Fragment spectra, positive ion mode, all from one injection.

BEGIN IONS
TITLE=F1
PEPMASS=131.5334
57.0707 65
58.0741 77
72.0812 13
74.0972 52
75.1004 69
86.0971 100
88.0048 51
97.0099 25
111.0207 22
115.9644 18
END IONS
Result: Not annotated. tR 281 s.

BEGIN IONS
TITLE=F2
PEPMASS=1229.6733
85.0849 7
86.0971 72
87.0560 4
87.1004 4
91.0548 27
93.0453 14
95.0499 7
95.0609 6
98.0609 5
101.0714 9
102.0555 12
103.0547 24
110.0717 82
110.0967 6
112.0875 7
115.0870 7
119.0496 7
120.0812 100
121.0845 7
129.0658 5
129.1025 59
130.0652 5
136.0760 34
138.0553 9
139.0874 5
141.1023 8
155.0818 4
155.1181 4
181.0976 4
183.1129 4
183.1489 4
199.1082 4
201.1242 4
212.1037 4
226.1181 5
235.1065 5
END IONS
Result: By mass alone: 120.0812 C8H10N+, 110.0717 C5H8N3+, 103.0547 C8H7+, 91.0548 C7H7+, 86.0971 C5H12N+. Often a marker: 120.0812 (phenylalanine immonium), 110.0717 (histidine immonium), 91.0548 (benzyl or tropylium); isomers are possible. tR 353 s.

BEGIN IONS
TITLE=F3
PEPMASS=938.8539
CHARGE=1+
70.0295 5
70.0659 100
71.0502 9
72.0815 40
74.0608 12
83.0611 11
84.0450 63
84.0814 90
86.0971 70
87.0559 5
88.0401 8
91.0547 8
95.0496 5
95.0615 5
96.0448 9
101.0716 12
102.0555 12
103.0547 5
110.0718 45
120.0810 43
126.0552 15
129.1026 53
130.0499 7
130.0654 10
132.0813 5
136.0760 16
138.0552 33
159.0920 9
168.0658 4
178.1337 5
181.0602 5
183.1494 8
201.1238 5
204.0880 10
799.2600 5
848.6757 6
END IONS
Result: By mass alone: 110.0718 C5H8N3+, 86.0971 C5H12N+, 84.0814 C5H10N+, 84.0450 C4H6NO+, 70.0659 C4H8N+. Often a marker: 110.0718 (histidine immonium), 86.0971 (leucine or isoleucine immonium), 84.0814 (lysine or pipecolate immonium); isomers are possible. tR 354 s.

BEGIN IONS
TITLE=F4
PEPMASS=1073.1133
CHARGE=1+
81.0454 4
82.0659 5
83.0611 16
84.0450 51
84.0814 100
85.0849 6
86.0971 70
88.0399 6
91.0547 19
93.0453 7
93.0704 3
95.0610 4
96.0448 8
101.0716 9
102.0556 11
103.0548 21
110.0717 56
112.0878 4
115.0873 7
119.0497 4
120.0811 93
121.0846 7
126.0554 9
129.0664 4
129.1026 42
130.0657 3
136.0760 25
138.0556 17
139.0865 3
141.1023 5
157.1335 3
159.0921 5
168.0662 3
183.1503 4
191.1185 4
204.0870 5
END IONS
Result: By mass alone: 120.0811 C8H10N+, 110.0717 C5H8N3+, 86.0971 C5H12N+, 84.0814 C5H10N+, 84.0450 C4H6NO+. Often a marker: 120.0811 (phenylalanine immonium), 110.0717 (histidine immonium), 86.0971 (leucine or isoleucine immonium); isomers are possible. tR 356 s.

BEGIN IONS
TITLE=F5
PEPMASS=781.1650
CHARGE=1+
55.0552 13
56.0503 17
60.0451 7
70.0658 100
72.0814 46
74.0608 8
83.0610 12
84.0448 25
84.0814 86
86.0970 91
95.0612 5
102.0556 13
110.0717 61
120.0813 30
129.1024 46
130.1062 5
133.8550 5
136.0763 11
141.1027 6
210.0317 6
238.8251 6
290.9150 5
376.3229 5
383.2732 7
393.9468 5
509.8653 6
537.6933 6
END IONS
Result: By mass alone: 110.0717 C5H8N3+, 86.0970 C5H12N+, 84.0814 C5H10N+, 72.0814 C4H10N+, 70.0658 C4H8N+. Often a marker: 110.0717 (histidine immonium), 86.0970 (leucine or isoleucine immonium), 84.0814 (lysine or pipecolate immonium); isomers are possible. tR 356 s.

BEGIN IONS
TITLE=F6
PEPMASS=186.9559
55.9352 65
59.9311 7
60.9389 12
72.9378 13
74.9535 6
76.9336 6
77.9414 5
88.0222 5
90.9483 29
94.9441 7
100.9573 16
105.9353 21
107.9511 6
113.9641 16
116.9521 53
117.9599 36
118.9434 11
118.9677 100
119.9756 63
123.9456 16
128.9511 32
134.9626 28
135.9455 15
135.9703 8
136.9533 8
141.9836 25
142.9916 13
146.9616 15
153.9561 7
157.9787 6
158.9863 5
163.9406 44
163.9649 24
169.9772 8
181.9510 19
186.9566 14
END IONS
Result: Reads as inorganic or metal-containing ion. Confidence 0.80. tR 359 s.

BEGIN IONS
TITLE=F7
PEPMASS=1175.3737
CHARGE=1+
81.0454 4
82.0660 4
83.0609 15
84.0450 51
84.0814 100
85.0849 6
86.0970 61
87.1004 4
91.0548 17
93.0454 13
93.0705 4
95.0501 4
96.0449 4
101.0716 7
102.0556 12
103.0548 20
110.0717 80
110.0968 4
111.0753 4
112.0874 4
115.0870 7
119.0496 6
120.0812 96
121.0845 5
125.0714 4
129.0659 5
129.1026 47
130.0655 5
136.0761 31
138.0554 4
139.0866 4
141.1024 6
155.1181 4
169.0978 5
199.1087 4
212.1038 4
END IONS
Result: By mass alone: 120.0812 C8H10N+, 110.0717 C5H8N3+, 86.0970 C5H12N+, 84.0814 C5H10N+, 84.0450 C4H6NO+. Often a marker: 120.0812 (phenylalanine immonium), 110.0717 (histidine immonium), 86.0970 (leucine or isoleucine immonium); isomers are possible. tR 362 s.

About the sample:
Sample origin: Mus musculus
Mass spectrometer: Q Exactive Plus
Study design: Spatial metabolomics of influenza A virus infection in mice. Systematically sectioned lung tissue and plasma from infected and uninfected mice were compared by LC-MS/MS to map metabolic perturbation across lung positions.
Health: healthy
Latitude and longitude as deposited: 35.19 N, 97.44 W
Extract: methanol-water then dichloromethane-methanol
Treatment: uninfected control
Material: plasma
Method: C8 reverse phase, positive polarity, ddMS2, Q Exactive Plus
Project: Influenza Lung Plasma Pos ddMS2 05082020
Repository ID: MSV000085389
